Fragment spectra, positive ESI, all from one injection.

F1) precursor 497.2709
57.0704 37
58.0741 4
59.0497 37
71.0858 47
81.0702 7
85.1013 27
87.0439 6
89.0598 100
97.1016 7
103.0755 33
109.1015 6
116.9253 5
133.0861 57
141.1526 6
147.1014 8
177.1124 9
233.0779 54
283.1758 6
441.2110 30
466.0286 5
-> Ranked ion formulas (unconfirmed): C24H42NaO9+, score 0.16. Mass differences fit C4H8 to 441.2110. Low-mass fragments fit 133.0861 C6H13O3+, 89.0598 C4H9O2+, 71.0858 C5H11+. Elutes at 476 s.

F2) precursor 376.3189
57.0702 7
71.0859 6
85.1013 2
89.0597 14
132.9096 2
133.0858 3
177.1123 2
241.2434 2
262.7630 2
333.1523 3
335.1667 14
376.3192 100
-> Composition C22H43NNaO2+; not identified further. This ion alone may not settle the call. Confidence 0.98. Elutes at 477 s.

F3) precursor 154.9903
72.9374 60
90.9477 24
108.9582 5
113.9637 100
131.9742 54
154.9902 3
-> Reads as inorganic or metal-containing ion. Confidence 0.80. Elutes at 478 s.

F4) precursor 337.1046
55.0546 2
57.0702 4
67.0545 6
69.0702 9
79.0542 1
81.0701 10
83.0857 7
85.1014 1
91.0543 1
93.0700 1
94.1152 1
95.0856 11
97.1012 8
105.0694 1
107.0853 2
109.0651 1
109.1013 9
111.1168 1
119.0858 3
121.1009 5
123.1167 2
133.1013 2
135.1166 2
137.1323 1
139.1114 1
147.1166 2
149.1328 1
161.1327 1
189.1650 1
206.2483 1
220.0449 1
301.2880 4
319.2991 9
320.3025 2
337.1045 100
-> Likely formula C18H18O5 ([M+Na]+, ion C18H18NaO5+). Confidence 0.74. Elutes at 478 s.

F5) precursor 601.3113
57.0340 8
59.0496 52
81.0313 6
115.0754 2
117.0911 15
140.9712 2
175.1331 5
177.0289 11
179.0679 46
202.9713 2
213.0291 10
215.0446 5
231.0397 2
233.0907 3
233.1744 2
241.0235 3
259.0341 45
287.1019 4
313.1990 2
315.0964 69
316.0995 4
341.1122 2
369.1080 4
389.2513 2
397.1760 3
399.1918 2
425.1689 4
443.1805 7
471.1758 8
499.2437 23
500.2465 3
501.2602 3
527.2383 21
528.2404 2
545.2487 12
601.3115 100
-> Likely formula C28H51O10P ([M+Na]+, ion C28H51NaO10P+). Confidence 0.80. Elutes at 483 s.

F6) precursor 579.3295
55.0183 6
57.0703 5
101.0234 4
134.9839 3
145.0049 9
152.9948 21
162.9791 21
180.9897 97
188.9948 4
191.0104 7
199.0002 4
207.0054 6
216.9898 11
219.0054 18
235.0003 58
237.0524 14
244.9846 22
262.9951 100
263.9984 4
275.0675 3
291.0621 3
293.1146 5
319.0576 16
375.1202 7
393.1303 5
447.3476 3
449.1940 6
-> Likely formula C28H51O10P ([M+H]+, ion C28H52O10P+). Confidence 0.86. Elutes at 484 s.
Candidates for C28H51O10P [M+H]+, with the chance of each: CCCCOC(=O)CC(C(=O)OCCCC)P(=O)(OCCCC)C(CC(=O)OCCCC)C(=O)OCCCC (in silico), p=18%; not listed, p=82%

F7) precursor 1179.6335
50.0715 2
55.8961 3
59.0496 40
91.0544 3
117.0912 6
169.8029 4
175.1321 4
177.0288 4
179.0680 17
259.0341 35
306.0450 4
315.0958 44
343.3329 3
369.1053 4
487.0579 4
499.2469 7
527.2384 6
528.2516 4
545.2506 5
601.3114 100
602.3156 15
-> Likely formula C28H51O10P ([2M+Na]+, ion C56H102NaO20P2+). This ion alone may not settle the call. Confidence 0.80. Elutes at 484 s.

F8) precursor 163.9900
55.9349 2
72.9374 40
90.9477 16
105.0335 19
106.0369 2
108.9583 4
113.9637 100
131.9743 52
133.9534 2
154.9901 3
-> Reads as inorganic or metal-containing ion. Confidence 0.80. Elutes at 484 s.

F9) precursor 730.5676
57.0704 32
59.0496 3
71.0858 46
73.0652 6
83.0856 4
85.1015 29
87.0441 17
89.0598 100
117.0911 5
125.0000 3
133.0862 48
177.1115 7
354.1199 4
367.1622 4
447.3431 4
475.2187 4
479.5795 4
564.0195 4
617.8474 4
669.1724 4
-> Ion formula probably C37H80NO12+. Confidence 0.58. Elutes at 488 s.
Candidates for C37H76O12 [M+NH4]+, with the chance of each: CCCCCCCCCCCCCCCOCCOCCOCCOCCOCCOCCOCCOCCOCCOCCOCCO, p=50%; not listed, p=50%

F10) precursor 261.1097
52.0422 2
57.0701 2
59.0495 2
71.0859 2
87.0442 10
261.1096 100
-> Likely formula C13H18O4 ([M+Na]+, ion C13H18NaO4+). Confidence 0.72. Elutes at 489 s.
Candidates for C13H18O4 [M+Na]+, with the chance of each: 2-methoxyethyl 4-phenoxybutanoate, COCCOC(=O)CCCOc1ccccc1, p=10%; not listed, p=90%

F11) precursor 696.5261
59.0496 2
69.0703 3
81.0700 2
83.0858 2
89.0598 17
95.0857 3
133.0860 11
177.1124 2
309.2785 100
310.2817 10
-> [M+NH4]+ of C36H70O11; a weak lead is CCCCCCCCC=CCCCCCCCC(=O)OCCOCCOCCOCCOCCOCCOCCOCCOCCO or something close to it. Likely class: Fatty Acyls. Confidence 0.65. Elutes at 498 s.
Candidates for C36H70O11 [M+NH4]+, with the chance of each: CCCCCCCCC=CCCCCCCCC(=O)OCCOCCOCCOCCOCCOCCOCCOCCOCCO, p=65%; not listed, p=35%

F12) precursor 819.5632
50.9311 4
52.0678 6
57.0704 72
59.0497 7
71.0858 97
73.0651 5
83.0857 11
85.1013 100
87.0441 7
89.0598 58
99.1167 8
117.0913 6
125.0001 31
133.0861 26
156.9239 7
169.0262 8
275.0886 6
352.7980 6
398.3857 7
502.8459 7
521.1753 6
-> Low-mass fragments fit 85.1013 C6H13+, 71.0858 C5H11+, 57.0704 C4H9+. Elutes at 498 s.

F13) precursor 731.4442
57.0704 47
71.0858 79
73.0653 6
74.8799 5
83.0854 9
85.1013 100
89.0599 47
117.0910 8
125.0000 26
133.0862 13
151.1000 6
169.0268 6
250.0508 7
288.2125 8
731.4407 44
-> Low-mass fragments fit 89.0599 C4H9O2+, 85.1013 C6H13+, 71.0858 C5H11+. Elutes at 499 s.

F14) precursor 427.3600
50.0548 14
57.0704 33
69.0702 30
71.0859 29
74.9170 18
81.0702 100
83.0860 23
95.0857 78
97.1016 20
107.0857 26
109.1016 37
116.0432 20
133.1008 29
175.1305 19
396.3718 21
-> Ranked ion formulas (unconfirmed): C26H51O2S+, score 0.08. Low-mass fragments fit 109.1016 C8H13+, 95.0857 C7H11+, 81.0702 C6H9+. Elutes at 499 s.

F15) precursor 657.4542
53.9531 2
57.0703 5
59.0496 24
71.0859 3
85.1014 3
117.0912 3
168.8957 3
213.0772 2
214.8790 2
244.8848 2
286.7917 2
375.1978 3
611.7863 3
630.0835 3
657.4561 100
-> [M+Na]+ of C34H66O10; a weak lead is CCCCCCCCC=CCCCCCCCC(=O)OCCOCCOCCOCCOCCOCCOCCOCCO or something close to it. This ion alone may not settle the call. Confidence 0.54. Elutes at 500 s.

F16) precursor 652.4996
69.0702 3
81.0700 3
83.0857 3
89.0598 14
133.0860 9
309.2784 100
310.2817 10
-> [M+NH4]+ of C34H66O10; a weak lead is CCCCCCCCC=CCCCCCCCC(=O)OCCOCCOCCOCCOCCOCCOCCOCCO or something close to it. Confidence 0.59. Elutes at 500 s.
Candidates for C34H66O10 [M+NH4]+, with the chance of each: CCCCCCCCC=CCCCCCCCC(=O)OCCOCCOCCOCCOCCOCCOCCOCCO, p=59%; not listed, p=41%

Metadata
Acquired on: Q Exactive
Run type: blank
Method: C18 RP-UHPLC Q Exactive positive
Title: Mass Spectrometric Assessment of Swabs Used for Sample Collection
